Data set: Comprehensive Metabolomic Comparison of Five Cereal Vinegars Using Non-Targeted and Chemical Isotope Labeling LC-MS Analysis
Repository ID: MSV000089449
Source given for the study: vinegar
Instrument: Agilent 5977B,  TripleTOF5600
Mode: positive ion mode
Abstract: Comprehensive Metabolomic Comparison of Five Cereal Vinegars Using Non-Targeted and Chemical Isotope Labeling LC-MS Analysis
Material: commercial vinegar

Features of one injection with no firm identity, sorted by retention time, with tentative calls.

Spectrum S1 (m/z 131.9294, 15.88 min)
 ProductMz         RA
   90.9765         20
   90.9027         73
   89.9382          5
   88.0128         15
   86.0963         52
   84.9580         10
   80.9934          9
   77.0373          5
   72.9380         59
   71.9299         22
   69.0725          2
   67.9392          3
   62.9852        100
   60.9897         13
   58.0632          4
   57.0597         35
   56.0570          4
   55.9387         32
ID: Reads as inorganic or metal-containing ion. Estimated probability 0.80.

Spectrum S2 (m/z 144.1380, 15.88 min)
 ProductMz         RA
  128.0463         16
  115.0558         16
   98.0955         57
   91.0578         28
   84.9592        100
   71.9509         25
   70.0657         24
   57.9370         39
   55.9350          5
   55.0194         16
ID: Likely formula C8H17NO ([M+H]+, ion C8H18NO+).

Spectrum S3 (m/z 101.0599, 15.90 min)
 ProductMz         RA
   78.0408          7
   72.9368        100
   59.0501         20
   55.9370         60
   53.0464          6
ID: Ion formula probably C5H9O2+. Much of the strong signal is not assigned to this ion.

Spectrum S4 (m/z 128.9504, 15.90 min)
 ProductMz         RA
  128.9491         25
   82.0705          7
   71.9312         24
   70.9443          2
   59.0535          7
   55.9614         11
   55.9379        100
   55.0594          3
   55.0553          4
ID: Reads as inorganic or metal-containing ion. Estimated probability 0.80.

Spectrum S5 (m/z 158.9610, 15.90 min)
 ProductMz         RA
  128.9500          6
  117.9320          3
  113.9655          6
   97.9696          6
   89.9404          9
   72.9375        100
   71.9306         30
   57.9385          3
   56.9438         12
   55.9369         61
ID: Reads as inorganic or metal-containing ion. Estimated probability 0.80.

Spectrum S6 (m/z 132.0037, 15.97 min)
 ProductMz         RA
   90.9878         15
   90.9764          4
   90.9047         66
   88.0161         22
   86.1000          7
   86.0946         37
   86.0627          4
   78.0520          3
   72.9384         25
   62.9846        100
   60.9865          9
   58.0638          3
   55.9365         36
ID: Reads as inorganic or metal-containing ion. Estimated probability 0.80.

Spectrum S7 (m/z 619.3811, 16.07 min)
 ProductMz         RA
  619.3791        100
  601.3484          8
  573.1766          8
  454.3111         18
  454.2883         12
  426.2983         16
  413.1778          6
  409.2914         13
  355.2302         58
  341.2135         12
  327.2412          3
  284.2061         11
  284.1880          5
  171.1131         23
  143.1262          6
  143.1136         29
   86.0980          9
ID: Ion formula probably C31H51N6O7+. Estimated probability 0.64.
Structure candidates for C31H50N6O7 [M+H]+, most likely first: CCC(C)C(NC(=O)C(CC(C)C)NC(=O)C(C)NC(=O)CN)C(=O)NC(C(=O)NC(Cc1ccccc1)C(=O)O)C(C)C 0.06; CCC(C)C(N)C(=O)NC(Cc1ccccc1)C(=O)NC(CC(C)C)C(=O)NCC(=O)NC(C)C(=O)NC(C(=O)O)C(C)C 0.03; CC(C)CC(N)C(=O)NC(CCC(N)=O)C(=O)NC(CC(C)C)C(=O)NC(C(=O)NC(Cc1ccccc1)C(=O)O)C(C)C (in silico) 0.03; not listed 0.88
Peaks: m/z 619.3791 C31H51N6O7+ precursor; m/z 601.3484 C31H47N5O7+•; m/z 454.2883 C30H36N3O+ (loss of CH15N3O6); m/z 413.1778 C16H25N6O7+; m/z 355.2302 C12H31N6O6+; m/z 284.1880 C16H22N5+; m/z 171.1131 C8H15N2O2+

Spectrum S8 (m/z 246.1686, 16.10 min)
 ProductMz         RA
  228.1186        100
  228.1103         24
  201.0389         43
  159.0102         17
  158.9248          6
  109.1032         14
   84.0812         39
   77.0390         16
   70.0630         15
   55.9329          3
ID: Composition C12H24NO4+; not identified further. A better scan would help confirm this. Much of the strong signal is not assigned to this ion.

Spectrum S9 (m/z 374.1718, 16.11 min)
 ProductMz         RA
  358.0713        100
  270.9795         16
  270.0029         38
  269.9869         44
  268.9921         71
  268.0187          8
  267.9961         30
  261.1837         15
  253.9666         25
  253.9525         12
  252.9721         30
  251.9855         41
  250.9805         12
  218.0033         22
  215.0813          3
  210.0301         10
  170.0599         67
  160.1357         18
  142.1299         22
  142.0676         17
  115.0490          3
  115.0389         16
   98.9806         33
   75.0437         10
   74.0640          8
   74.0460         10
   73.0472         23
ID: Low-mass fragments fit 115.0389 C5H7O3+, 75.0437 C3H7O2+. Formula: undetermined. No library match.

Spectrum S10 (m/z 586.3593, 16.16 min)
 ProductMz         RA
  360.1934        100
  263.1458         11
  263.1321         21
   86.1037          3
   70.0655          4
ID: [M+H]+ of C31H47N5O6; a weak lead is CC(C)CC(N)C(=O)NC(CC(C)C)C(=O)N1CCCC1C(=O)N1CCCC1C(=O)NC(Cc1ccccc1)C(=O)O or something close to it. Estimated probability 0.51.
Structure candidates for C31H47N5O6 [M+H]+, most likely first: CC(C)CC(N)C(=O)NC(CC(C)C)C(=O)N1CCCC1C(=O)N1CCCC1C(=O)NC(Cc1ccccc1)C(=O)O 0.35; CCC(C)C(NC(=O)C(N)CC(C)C)C(=O)N1CCCC1C(=O)NC(Cc1ccccc1)C(=O)N1CCCC1C(=O)O (in silico) 0.03; not listed 0.62
Peaks: m/z 360.1934 C19H26N3O4+; m/z 263.1321 C18H17NO+•

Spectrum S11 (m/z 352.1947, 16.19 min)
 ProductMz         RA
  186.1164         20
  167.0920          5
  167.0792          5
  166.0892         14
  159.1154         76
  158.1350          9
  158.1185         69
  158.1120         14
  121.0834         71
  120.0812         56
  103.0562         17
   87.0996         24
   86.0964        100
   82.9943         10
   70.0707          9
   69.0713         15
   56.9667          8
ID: Likely formula C18H26N2O5 ([M+H]+, ion C18H27N2O5+). The selected precursor is its M+1 isotope peak. Estimated probability 0.73.

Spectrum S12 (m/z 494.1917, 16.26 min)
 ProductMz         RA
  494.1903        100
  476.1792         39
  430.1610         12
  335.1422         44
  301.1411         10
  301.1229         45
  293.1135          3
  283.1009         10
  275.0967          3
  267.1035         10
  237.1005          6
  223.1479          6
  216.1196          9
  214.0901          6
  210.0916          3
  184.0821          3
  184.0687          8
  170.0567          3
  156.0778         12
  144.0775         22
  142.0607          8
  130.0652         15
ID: Low-mass fragments fit 142.0607 C5H8N3O2+, 130.0652 C9H8N+. Commonly read as 130.0652 (indole methylene), though other structures fit. Formula candidates: C24H27F3N3O5+ (score 0.13, explains 100%); C18H32N5O9S+ (score 0.12, explains 96%). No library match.

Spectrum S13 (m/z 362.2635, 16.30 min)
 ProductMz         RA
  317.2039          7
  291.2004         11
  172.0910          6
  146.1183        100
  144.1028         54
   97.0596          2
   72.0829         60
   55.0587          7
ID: Low-mass fragments fit 146.1183 C7H16NO2+, 144.1028 C7H14NO2+. Formula: undetermined. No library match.

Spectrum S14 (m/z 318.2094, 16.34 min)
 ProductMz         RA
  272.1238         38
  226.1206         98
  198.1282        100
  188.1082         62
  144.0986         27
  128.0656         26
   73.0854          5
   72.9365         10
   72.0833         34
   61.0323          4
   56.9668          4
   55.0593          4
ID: Likely formula C15H28N2O5 ([M+H]+, ion C15H29N2O5+). The selected precursor is its M+1 isotope peak. Estimated probability 0.81.

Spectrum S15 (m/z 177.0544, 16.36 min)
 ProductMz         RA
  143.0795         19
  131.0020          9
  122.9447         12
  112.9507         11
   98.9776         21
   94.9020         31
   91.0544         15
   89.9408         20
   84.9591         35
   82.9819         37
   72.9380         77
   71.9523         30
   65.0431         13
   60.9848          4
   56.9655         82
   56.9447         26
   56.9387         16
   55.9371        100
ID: Neutral losses: C3H2O3 to 91.0544. Low-mass fragments fit 91.0544 C7H7+. Formula: undetermined. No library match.

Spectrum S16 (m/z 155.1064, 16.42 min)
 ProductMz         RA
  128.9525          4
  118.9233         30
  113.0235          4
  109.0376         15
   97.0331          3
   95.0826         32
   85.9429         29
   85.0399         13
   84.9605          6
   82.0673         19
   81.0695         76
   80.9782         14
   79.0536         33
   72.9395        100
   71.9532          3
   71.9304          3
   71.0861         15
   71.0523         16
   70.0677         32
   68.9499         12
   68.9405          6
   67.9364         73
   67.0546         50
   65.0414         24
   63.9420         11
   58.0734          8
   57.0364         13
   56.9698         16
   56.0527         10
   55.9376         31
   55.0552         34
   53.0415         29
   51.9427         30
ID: Likely formula C9H14O2 ([M+H]+, ion C9H15O2+). Much of the strong signal is not assigned to this ion.
